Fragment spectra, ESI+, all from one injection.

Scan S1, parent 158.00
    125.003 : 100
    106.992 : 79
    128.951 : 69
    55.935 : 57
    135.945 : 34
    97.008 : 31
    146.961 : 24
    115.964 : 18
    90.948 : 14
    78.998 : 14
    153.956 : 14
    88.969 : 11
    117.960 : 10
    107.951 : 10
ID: Reads as inorganic or metal-containing ion. (p = 0.80). Retention 2.7 min.

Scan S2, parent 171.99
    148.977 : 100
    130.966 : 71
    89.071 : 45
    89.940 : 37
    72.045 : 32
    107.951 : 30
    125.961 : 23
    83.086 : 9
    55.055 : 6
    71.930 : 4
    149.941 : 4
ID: Reads as inorganic or metal-containing ion. (p = 0.80). Retention 2.7 min.

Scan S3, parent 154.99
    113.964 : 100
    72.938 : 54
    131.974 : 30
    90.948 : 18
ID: Reads as inorganic or metal-containing ion. (p = 0.80). Retention 2.7 min.

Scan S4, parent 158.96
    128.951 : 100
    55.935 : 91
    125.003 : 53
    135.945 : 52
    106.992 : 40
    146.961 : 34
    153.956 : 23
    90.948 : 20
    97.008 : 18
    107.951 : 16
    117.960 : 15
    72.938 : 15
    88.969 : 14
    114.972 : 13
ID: Reads as inorganic or metal-containing ion. (p = 0.80). Retention 2.8 min.

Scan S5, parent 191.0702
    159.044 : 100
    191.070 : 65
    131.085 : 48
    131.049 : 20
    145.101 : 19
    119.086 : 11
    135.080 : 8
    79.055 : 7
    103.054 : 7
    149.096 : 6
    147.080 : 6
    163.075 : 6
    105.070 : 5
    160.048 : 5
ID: Fragments with one fitting formula: 131.085 C10H11+, 119.086 C9H11+, 105.070 C8H9+, 103.054 C8H7+, 79.055 C6H7+. Retention 2.8 min.

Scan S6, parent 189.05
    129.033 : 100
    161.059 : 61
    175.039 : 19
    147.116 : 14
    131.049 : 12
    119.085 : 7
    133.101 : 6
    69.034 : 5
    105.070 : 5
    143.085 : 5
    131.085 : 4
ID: Unassigned. Retention 2.8 min.

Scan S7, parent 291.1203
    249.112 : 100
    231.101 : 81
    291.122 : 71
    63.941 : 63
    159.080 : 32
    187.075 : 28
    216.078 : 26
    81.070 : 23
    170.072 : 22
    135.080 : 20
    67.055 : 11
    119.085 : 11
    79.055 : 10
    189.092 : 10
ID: Fragments with one fitting formula: 119.085 C9H11+, 81.070 C6H9+, 79.055 C6H7+, 67.055 C5H7+. Retention 2.8 min.

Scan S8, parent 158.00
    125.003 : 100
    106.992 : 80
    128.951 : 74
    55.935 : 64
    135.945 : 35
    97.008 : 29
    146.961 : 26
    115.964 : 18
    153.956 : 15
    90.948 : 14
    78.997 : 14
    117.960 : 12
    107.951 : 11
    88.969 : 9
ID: Reads as inorganic or metal-containing ion. (p = 0.80). Retention 2.8 min.

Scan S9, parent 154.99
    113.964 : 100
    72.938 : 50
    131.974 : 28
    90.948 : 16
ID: Reads as inorganic or metal-containing ion. (p = 0.80). Retention 2.8 min.

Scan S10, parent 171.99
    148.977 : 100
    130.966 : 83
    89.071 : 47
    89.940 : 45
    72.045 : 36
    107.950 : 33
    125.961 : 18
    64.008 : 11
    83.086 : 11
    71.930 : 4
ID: Reads as inorganic or metal-containing ion. (p = 0.80). Retention 2.8 min.

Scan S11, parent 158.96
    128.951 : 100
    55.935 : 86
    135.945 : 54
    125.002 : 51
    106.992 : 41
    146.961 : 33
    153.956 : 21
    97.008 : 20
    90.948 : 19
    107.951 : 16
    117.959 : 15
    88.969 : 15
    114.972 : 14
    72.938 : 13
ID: Reads as inorganic or metal-containing ion. (p = 0.80). Retention 2.8 min.

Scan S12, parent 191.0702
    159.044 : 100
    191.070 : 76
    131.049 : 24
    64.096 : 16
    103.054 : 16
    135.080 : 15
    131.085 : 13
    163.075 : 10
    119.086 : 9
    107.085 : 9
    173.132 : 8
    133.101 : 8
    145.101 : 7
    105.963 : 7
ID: Fragments with one fitting formula: 131.085 C10H11+, 119.086 C9H11+, 103.054 C8H7+. Retention 2.8 min.

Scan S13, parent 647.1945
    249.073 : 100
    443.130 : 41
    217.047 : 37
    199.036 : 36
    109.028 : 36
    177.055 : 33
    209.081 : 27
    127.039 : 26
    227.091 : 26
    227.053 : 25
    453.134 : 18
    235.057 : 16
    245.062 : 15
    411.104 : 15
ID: Unknown. Retention 2.8 min.

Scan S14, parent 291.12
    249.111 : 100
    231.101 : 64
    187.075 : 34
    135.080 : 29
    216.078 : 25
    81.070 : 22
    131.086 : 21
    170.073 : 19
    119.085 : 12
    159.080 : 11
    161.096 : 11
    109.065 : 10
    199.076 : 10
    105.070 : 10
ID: Fragments with one fitting formula: 131.086 C10H11+, 119.085 C9H11+, 105.070 C8H9+, 81.070 C6H9+. Retention 2.8 min.

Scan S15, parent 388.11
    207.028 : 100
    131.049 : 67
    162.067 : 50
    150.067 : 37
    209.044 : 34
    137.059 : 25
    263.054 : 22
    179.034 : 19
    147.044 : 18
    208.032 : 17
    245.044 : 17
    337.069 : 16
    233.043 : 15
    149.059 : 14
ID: Likely Cleomiscosin A, COc1cc(C2Oc3c(OC)cc4ccc(=O)oc4c3OC2CO)ccc1O or a close isomer (C20H18O8, [M+H]+). Likely class: Coumarinolignans. What was isolated is the M+1 isotope of that ion. (p = 0.82). Retention 2.9 min.

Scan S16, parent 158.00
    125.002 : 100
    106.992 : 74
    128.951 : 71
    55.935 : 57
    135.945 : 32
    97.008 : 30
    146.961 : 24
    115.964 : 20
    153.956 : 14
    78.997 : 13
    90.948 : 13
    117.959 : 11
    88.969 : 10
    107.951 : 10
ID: Reads as inorganic or metal-containing ion. (p = 0.80). Retention 2.9 min.

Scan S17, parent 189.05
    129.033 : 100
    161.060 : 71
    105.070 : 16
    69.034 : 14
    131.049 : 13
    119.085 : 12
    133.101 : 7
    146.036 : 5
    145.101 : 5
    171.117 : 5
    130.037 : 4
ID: Unassigned. Retention 2.9 min.

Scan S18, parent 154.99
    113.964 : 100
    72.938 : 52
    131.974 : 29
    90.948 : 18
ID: Reads as inorganic or metal-containing ion. (p = 0.80). Retention 2.9 min.

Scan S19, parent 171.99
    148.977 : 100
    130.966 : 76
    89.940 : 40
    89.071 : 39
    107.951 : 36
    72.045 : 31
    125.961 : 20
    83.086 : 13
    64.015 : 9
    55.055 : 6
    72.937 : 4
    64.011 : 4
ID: Reads as inorganic or metal-containing ion. (p = 0.80). Retention 2.9 min.

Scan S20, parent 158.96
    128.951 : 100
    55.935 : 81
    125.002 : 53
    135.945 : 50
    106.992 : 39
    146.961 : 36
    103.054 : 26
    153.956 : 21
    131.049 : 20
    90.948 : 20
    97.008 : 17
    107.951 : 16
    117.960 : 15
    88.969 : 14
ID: Reads as inorganic or metal-containing ion. (p = 0.80). Retention 2.9 min.

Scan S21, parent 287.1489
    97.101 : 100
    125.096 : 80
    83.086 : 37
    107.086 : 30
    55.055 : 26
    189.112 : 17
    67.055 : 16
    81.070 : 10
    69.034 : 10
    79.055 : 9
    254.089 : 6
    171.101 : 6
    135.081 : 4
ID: Fragments with one fitting formula: 107.086 C8H11+, 97.101 C7H13+, 83.086 C6H11+, 81.070 C6H9+, 79.055 C6H7+, 69.034 C4H5O+, 67.055 C5H7+, 55.055 C4H7+. Retention 2.9 min.

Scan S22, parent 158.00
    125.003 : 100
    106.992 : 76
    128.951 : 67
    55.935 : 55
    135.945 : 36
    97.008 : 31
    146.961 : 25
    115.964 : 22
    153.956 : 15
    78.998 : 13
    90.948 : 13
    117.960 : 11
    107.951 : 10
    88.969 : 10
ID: Reads as inorganic or metal-containing ion. (p = 0.80). Retention 2.9 min.

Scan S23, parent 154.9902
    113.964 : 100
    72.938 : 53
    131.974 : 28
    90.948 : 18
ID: Reads as inorganic or metal-containing ion. (p = 0.80). Retention 2.9 min.

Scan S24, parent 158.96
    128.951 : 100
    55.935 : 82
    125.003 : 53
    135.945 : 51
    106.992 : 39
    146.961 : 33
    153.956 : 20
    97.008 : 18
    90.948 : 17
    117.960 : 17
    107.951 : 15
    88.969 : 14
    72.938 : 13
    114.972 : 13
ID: Reads as inorganic or metal-containing ion. (p = 0.80). Retention 2.9 min.

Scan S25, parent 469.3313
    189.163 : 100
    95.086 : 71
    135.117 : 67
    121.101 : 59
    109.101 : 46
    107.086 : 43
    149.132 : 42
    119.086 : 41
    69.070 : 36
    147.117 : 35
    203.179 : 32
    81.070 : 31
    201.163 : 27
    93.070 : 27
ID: Fragments with one fitting formula: 149.132 C11H17+, 119.086 C9H11+, 109.101 C8H13+, 107.086 C8H11+, 95.086 C7H11+, 93.070 C7H9+, 81.070 C6H9+, 69.070 C5H9+. Retention 2.9 min.

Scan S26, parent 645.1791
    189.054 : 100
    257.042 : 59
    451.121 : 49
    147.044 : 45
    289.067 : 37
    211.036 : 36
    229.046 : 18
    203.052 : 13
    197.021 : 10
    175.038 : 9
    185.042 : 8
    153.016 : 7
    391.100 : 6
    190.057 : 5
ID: Not annotated. Retention 3.0 min.

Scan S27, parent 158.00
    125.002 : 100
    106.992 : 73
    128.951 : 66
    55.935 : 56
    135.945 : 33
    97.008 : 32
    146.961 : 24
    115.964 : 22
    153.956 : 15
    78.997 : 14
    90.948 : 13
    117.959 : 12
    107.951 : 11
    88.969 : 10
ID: Reads as inorganic or metal-containing ion. (p = 0.80). Retention 3.0 min.

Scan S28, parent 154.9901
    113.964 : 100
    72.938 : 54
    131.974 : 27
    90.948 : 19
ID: Reads as inorganic or metal-containing ion. (p = 0.80). Retention 3.0 min.

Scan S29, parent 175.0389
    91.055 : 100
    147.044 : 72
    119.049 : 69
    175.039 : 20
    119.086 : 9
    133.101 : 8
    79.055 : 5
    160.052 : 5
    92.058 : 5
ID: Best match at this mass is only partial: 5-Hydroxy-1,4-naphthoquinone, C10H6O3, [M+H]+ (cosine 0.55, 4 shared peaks). Retention 3.0 min.

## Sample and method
Species: Euphorbiaceae
Instrument: Q-Exactive Plus
Preparation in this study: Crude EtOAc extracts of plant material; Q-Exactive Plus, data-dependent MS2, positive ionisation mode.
Method: Q-Exactive Plus, ddMS2, positive mode
Setting: New Caledonia
Material: plant crude extract
Extract: ethyl acetate
Data set: New Caledonian Euphorbiaceae part1
